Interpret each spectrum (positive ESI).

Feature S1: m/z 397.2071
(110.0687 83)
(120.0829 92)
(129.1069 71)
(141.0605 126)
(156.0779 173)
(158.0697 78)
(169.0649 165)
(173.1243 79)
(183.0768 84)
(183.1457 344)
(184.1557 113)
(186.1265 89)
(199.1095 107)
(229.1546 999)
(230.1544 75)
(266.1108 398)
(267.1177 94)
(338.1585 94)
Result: Best ion formula, uncertain: C18H29N4O6+. Eluted at 3.1 min.
Peak assignments: m/z 158.0697 C9H8N3+ | m/z 169.0649 C12H9O+ | m/z 183.0768 C8H11N2O3+ | m/z 186.1265 C13H16N+ | m/z 229.1546 C11H21N2O3+ loss of C7H8N2O3 | m/z 230.1544 C15H20NO+ loss of C3H9N3O5 | m/z 266.1108 C12H16N3O4+ loss of C6H13NO2 | m/z 338.1585 C17H24NO6+ loss of CH5N3

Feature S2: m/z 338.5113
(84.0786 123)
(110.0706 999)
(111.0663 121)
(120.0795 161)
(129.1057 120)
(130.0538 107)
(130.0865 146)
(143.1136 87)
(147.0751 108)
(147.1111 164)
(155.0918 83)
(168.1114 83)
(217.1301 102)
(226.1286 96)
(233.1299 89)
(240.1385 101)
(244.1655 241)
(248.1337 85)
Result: Small ions: 130.0865 C6H12NO2+. Eluted at 3.2 min.

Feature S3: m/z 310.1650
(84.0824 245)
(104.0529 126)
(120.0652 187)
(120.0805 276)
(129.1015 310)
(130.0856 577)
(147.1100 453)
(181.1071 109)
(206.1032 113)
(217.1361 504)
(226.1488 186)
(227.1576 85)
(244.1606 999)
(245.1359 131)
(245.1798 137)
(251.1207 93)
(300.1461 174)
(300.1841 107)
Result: Small ions: 120.0805 C8H10N+, 120.0652 C4H10NO3+. Eluted at 3.2 min.

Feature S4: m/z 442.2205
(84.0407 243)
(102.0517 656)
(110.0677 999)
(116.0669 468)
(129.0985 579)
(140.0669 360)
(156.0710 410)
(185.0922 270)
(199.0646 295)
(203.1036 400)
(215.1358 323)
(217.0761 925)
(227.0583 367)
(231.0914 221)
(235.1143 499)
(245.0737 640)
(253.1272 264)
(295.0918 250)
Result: Not annotated. Eluted at 3.2 min.

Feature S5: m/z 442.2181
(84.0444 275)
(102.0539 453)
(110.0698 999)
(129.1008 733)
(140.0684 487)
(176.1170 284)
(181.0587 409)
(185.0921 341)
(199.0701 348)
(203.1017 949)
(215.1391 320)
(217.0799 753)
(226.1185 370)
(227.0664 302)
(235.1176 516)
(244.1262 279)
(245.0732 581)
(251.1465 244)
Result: Small ions: 102.0539 C4H8NO2+, 84.0444 C4H6NO+. Eluted at 3.2 min.

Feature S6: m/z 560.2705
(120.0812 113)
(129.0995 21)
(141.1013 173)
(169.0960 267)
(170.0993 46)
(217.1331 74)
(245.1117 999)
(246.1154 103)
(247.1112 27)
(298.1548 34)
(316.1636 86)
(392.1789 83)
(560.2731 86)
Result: [M+H]+ of C27H37N5O8; probably CC(N)C(=O)N1CCCC1C(=O)NC(Cc1ccccc1)C(=O)N1CCCC1C(=O)NC(CCC(=O)O)C(=O)O or a near isomer. Likely class: Polypeptides. Eluted at 3.3 min.
Possible structures for C27H37N5O8 [M+H]+ (probability): CC(N)C(=O)N1CCCC1C(=O)NC(Cc1ccccc1)C(=O)N1CCCC1C(=O)NC(CCC(=O)O)C(=O)O 0.78 | none of these 0.22
Peak assignments: m/z 120.0812 C8H10N+ | m/z 141.1013 C7H13N2O+ | m/z 169.0960 C8H13N2O2+ | m/z 217.1331 C13H17N2O+ | m/z 245.1117 C10H17N2O5+ | m/z 316.1636 C17H22N3O3+ | m/z 560.2731 precursor

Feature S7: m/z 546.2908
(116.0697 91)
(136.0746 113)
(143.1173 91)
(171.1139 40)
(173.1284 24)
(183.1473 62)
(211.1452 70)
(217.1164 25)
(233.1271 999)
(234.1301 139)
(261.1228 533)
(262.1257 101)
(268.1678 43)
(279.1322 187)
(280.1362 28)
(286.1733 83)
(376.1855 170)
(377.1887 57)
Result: Tentatively CC(N)C(=O)NC(C(=O)N1CCCC1C(=O)NC(Cc1ccc(O)cc1)C(=O)N1CCCC1C(=O)O)C(C)C or a related isomer (C27H39N5O7, [M+H]+). Likely class: Polypeptides. Eluted at 3.3 min.
Possible structures for C27H39N5O7 [M+H]+ (probability): CC(N)C(=O)NC(C(=O)N1CCCC1C(=O)NC(Cc1ccc(O)cc1)C(=O)N1CCCC1C(=O)O)C(C)C 0.63 | none of these 0.37
Peak assignments: m/z 116.0697 C5H10NO2+ | m/z 136.0746 C8H10NO+ | m/z 143.1173 C7H15N2O+ | m/z 183.1473 C10H19N2O+ | m/z 211.1452 C16H19+ | m/z 233.1271 C13H17N2O2+ | m/z 261.1228 C14H17N2O3+ | m/z 268.1678 C18H22NO+ | m/z 279.1322 C14H19N2O4+ | m/z 286.1733 C13H24N3O4+

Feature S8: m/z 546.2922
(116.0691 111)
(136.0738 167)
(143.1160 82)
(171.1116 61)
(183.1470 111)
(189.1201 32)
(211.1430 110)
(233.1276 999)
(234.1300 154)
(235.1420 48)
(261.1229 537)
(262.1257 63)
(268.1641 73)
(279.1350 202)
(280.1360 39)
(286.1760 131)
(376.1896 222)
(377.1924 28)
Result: Tentatively CC(N)C(=O)NC(C(=O)N1CCCC1C(=O)NC(Cc1ccc(O)cc1)C(=O)N1CCCC1C(=O)O)C(C)C or a related isomer (C27H39N5O7, [M+H]+). Likely class: Polypeptides. Eluted at 3.3 min.
Possible structures for C27H39N5O7 [M+H]+ (probability): CC(N)C(=O)NC(C(=O)N1CCCC1C(=O)NC(Cc1ccc(O)cc1)C(=O)N1CCCC1C(=O)O)C(C)C 0.63 | none of these 0.37
Peak assignments: m/z 116.0691 C5H10NO2+ | m/z 171.1116 C8H15N2O2+ | m/z 211.1430 C11H19N2O2+ | m/z 233.1276 C13H17N2O2+ | m/z 235.1420 C13H19N2O2+ | m/z 261.1229 C14H17N2O3+ | m/z 268.1641 C13H22N3O3+ | m/z 376.1896 C24H26NO3+ loss of C3H14N4O4

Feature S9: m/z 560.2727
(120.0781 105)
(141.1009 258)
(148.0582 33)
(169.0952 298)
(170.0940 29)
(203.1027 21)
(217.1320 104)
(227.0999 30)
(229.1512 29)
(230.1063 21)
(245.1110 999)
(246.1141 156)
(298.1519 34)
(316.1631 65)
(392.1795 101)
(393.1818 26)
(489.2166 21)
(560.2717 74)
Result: [M+H]+ of C27H37N5O8; probably CC(N)C(=O)N1CCCC1C(=O)NC(Cc1ccccc1)C(=O)N1CCCC1C(=O)NC(CCC(=O)O)C(=O)O or a near isomer. Likely class: Polypeptides. Eluted at 3.3 min.
Possible structures for C27H37N5O8 [M+H]+ (probability): CC(N)C(=O)N1CCCC1C(=O)NC(Cc1ccccc1)C(=O)N1CCCC1C(=O)NC(CCC(=O)O)C(=O)O 0.77 | none of these 0.23
Peak assignments: m/z 141.1009 C7H13N2O+ | m/z 217.1320 C13H17N2O+ | m/z 245.1110 C10H17N2O5+ | m/z 316.1631 C17H22N3O3+ | m/z 392.1795 C19H26N3O6+ loss of C8H12N2O2 | m/z 560.2717 precursor

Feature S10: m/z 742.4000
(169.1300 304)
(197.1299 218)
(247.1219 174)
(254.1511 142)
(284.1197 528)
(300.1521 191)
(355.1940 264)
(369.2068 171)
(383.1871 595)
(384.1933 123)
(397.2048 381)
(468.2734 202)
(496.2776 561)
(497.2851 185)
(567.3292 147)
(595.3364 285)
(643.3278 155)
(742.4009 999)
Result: Tentatively CCC(C)C(NC(=O)C(CCC(=O)O)NC(=O)CNC(=O)C1CCCN1C(=O)C(N)C(C)C)C(=O)NC(C(=O)NC(CCC(=O)O)C(=O)O)C(C)C or a related isomer (C33H55N7O12, [M+H]+). Eluted at 3.3 min.
Possible structures for C33H55N7O12 [M+H]+ (probability): CCC(C)C(NC(=O)C(CCC(=O)O)NC(=O)CNC(=O)C1CCCN1C(=O)C(N)C(C)C)C(=O)NC(C(=O)NC(CCC(=O)O)C(=O)O)C(C)C 0.58 | CC(C)CC(NC(=O)C(CCC(=O)O)NC(=O)CNC(=O)C1CCCN1C(=O)C(N)C(C)C)C(=O)NC(C(=O)NC(CCC(=O)O)C(=O)O)C(C)C (in silico) 0.03 | none of these 0.39
Peak assignments: m/z 197.1299 C15H17+ | m/z 247.1219 C17H15N2+ | m/z 284.1197 C7H18N5O7+ | m/z 496.2776 C23H38N5O7+ | m/z 595.3364 C27H51N2O12+ loss of C6H5N5 | m/z 643.3278 C28H47N6O11+ loss of C5H9NO | m/z 742.4009 precursor

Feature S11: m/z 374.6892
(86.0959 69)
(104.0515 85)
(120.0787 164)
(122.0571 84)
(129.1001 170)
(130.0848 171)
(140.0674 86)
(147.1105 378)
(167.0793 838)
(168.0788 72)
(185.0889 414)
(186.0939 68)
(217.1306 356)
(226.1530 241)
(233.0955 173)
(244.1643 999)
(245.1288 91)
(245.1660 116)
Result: Small ions: 86.0959 C5H12N+. Eluted at 3.4 min.

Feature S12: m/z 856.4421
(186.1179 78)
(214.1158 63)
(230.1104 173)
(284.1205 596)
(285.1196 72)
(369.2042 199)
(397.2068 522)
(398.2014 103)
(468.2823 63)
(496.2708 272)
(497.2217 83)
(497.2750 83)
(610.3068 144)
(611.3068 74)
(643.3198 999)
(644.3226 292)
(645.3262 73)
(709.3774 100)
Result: C37H62N9O14+; most likely C37H61N9O14 as [M+H]+. No structure assigned. Likely class: Carboxylic acids and derivatives. Eluted at 3.5 min.
Possible structures for C37H61N9O14 [M+H]+ (probability): CCC(C)C(NC(=O)C(CCC(=O)O)NC(=O)CNC(=O)C1CCCN1C(=O)C(NC(=O)C(N)CC(N)=O)C(C)C)C(=O)NC(C(=O)NC(CCC(=O)O)C(=O)O)C(C)C (in silico) 0.07 | CC(C)CC(NC(=O)C(CCC(=O)O)NC(=O)CNC(=O)C1CCCN1C(=O)C(NC(=O)C(N)CC(N)=O)C(C)C)C(=O)NC(C(=O)NC(CCC(=O)O)C(=O)O)C(C)C (in silico) 0.04 | none of these 0.89

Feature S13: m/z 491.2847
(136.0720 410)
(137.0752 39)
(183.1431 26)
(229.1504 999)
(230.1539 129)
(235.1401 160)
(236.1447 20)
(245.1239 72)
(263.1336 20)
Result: The ion is C25H39N4O6+. Some main peaks are unassigned, so the spectrum may be mixed. Eluted at 3.6 min.

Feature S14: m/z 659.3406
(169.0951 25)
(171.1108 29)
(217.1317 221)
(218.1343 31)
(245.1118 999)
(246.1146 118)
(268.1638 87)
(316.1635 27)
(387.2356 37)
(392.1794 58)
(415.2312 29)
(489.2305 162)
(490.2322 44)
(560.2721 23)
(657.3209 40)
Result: [M+H]+ of C32H46N6O9; probably CC(NC(=O)C(N)C(C)C)C(=O)N1CCCC1C(=O)NC(Cc1ccccc1)C(=O)N1CCCC1C(=O)NC(CCC(=O)O)C(=O)O or a near isomer. Likely class: Carboxylic acids and derivatives. Eluted at 3.7 min.
Possible structures for C32H46N6O9 [M+H]+ (probability): CC(NC(=O)C(N)C(C)C)C(=O)N1CCCC1C(=O)NC(Cc1ccccc1)C(=O)N1CCCC1C(=O)NC(CCC(=O)O)C(=O)O 0.80 | none of these 0.20
Peak assignments: m/z 217.1317 C13H17N2O+ | m/z 268.1638 C13H22N3O3+ | m/z 392.1794 C19H26N3O6+

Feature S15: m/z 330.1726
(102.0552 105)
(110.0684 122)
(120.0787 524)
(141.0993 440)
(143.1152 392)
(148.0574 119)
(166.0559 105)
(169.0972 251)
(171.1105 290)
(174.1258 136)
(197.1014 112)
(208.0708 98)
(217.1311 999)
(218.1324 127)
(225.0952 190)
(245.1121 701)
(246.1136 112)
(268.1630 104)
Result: Small ions: 102.0552 C4H8NO2+. Eluted at 3.7 min.

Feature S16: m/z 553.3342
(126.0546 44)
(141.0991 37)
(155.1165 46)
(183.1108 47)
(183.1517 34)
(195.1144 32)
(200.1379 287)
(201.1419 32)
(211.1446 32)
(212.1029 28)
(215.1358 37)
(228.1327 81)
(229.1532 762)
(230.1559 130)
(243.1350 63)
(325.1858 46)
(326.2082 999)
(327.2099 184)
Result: Tentatively CCC(C)C(NC(=O)C(N)CC(N)=O)C(=O)N1CCCC1C(=O)N1CCCC1C(=O)NC(CC(C)C)C(=O)O or a related isomer (C26H44N6O7, [M+H]+). Likely class: Polypeptides. Eluted at 3.8 min.
Possible structures for C26H44N6O7 [M+H]+ (probability): CCC(C)C(NC(=O)C(N)CC(N)=O)C(=O)N1CCCC1C(=O)N1CCCC1C(=O)NC(CC(C)C)C(=O)O 0.30 | CCC(C)C(NC(=O)C1CCCN1C(=O)C1CCCN1C(=O)C(NC(=O)C(N)CC(N)=O)C(C)CC)C(=O)O (in silico) 0.10 | none of these 0.60
Peak assignments: m/z 126.0546 C6H8NO2+ | m/z 155.1165 C8H15N2O+ | m/z 200.1379 C9H18N3O2+ | m/z 228.1327 C10H18N3O3+ | m/z 229.1532 C11H21N2O3+ | m/z 325.1858 C15H25N4O4+

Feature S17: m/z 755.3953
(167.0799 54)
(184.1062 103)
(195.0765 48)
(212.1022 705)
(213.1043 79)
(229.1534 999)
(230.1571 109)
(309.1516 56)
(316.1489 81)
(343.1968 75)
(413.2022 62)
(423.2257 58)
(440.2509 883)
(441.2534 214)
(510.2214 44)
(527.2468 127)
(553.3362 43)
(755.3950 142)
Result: C33H55N8O12+; most likely C33H54N8O12 as [M+H]+. No structure assigned. Eluted at 3.8 min.
Peak assignments: m/z 167.0799 C8H11N2O2+ | m/z 184.1062 C8H14N3O2+ | m/z 195.0765 C9H11N2O3+ | m/z 212.1022 C9H14N3O3+ | m/z 229.1534 C11H21N2O3+ | m/z 510.2214 C22H32N5O9+ | m/z 755.3950 precursor

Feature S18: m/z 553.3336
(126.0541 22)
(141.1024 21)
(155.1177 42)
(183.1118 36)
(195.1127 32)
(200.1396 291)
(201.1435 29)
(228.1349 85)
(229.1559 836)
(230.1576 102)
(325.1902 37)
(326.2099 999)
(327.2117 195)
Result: Tentatively CCC(C)C(NC(=O)C(N)CC(N)=O)C(=O)N1CCCC1C(=O)N1CCCC1C(=O)NC(CC(C)C)C(=O)O or a related isomer (C26H44N6O7, [M+H]+). Likely class: Polypeptides. Eluted at 3.8 min.
Possible structures for C26H44N6O7 [M+H]+ (probability): CCC(C)C(NC(=O)C(N)CC(N)=O)C(=O)N1CCCC1C(=O)N1CCCC1C(=O)NC(CC(C)C)C(=O)O 0.30 | CCC(C)C(NC(=O)C1CCCN1C(=O)C1CCCN1C(=O)C(NC(=O)C(N)CC(N)=O)C(C)CC)C(=O)O (in silico) 0.10 | none of these 0.60
Peak assignments: m/z 155.1177 C8H15N2O+ | m/z 326.2099 C21H28NO2+

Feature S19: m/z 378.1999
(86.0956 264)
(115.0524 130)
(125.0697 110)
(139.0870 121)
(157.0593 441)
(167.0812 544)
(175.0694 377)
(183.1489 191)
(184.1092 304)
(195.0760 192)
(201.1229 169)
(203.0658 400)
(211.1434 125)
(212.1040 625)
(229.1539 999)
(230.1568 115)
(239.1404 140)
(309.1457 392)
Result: Likely magnesium adduct ion: MgC18H30N2O5+. Eluted at 3.8 min.

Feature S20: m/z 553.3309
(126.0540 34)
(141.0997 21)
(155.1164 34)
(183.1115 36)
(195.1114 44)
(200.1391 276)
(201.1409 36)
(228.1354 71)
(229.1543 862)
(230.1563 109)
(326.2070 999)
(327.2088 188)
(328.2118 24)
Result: Tentatively CCC(C)C(NC(=O)C(N)CC(N)=O)C(=O)N1CCCC1C(=O)N1CCCC1C(=O)NC(CC(C)C)C(=O)O or a related isomer (C26H44N6O7, [M+H]+). Eluted at 3.8 min.
Possible structures for C26H44N6O7 [M+H]+ (probability): CCC(C)C(NC(=O)C(N)CC(N)=O)C(=O)N1CCCC1C(=O)N1CCCC1C(=O)NC(CC(C)C)C(=O)O 0.30 | CCC(C)C(NC(=O)C1CCCN1C(=O)C1CCCN1C(=O)C(NC(=O)C(N)CC(N)=O)C(C)CC)C(=O)O (in silico) 0.10 | none of these 0.60
Peak assignments: m/z 195.1114 C10H15N2O2+ | m/z 200.1391 C9H18N3O2+ | m/z 229.1543 C11H21N2O3+

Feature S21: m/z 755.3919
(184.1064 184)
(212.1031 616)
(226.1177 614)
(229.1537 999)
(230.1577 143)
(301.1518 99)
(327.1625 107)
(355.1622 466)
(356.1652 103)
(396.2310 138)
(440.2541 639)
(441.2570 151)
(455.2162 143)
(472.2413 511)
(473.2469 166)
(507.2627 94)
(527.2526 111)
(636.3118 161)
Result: C33H55N8O12+; most likely C33H54N8O12 as [M+H]+. No structure assigned. Eluted at 3.9 min.
Peak assignments: m/z 184.1064 C8H14N3O2+ | m/z 226.1177 C10H16N3O3+ | m/z 229.1537 C11H21N2O3+

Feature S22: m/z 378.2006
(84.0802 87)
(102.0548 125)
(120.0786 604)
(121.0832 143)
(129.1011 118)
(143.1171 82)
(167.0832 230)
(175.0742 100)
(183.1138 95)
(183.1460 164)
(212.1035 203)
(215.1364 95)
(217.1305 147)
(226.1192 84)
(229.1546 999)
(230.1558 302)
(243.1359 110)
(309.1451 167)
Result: Best ion formula, uncertain: C19H28N3O5+. A better scan would help confirm this. Eluted at 3.9 min.
Peak assignments: m/z 84.0802 C5H10N+ | m/z 102.0548 C4H8NO2+ | m/z 129.1011 C6H13N2O+ | m/z 143.1171 C7H15N2O+ | m/z 175.0742 C11H11O2+ | m/z 215.1364 C10H19N2O3+ loss of C9H9NO2 | m/z 229.1546 C11H21N2O3+ loss of C8H7NO2 | m/z 243.1359 C16H19O2+ loss of C3H9N3O3

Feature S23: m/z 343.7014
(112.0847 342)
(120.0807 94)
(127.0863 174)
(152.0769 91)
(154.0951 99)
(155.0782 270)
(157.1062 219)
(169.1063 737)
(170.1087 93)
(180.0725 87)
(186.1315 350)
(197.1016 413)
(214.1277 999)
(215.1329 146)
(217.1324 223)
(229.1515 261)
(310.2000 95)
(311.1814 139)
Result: Small ions: 120.0807 C8H10N+. Eluted at 3.9 min.

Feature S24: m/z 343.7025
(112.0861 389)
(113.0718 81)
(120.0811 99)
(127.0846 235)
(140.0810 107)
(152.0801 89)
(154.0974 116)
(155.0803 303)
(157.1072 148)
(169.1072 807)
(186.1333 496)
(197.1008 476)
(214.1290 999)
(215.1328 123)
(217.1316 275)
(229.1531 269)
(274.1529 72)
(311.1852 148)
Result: Small ions: 120.0811 C8H10N+, 113.0718 C5H9N2O+. Eluted at 3.9 min.

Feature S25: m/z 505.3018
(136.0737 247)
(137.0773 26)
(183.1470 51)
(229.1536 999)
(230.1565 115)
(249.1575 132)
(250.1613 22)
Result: Tentatively CCC(C)C(NC(=O)C1CCCN1C(=O)C(NC(=O)C(N)Cc1ccc(O)cc1)C(C)CC)C(=O)O or a related isomer (C26H40N4O6, [M+H]+). Likely class: Polypeptides. Eluted at 4.0 min.
Possible structures for C26H40N4O6 [M+H]+ (probability): CCC(C)C(NC(=O)C1CCCN1C(=O)C(NC(=O)C(N)Cc1ccc(O)cc1)C(C)CC)C(=O)O 0.38 | CCC(C)C(NC(=O)C1CCCN1C(=O)C(CC(C)C)NC(=O)C(N)Cc1ccc(O)cc1)C(=O)O (in silico) 0.03 | CCC(C)C(NC(=O)C(N)Cc1ccc(O)cc1)C(=O)N1CCCC1C(=O)NC(CC(C)C)C(=O)O (in silico) 0.03 | none of these 0.56
Peak assignments: m/z 183.1470 C10H19N2O+ | m/z 229.1536 C11H21N2O3+ | m/z 249.1575 C14H21N2O2+

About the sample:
Sample origin: Staphylococcus aureus
Acquired on: impact
Study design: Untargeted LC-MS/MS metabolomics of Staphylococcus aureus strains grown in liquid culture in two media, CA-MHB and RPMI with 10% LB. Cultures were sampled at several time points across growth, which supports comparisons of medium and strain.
Strain: D592
Method: positive polarity, MS2
Time: 2.25 h
Medium: RPMI + 10% LB
Study: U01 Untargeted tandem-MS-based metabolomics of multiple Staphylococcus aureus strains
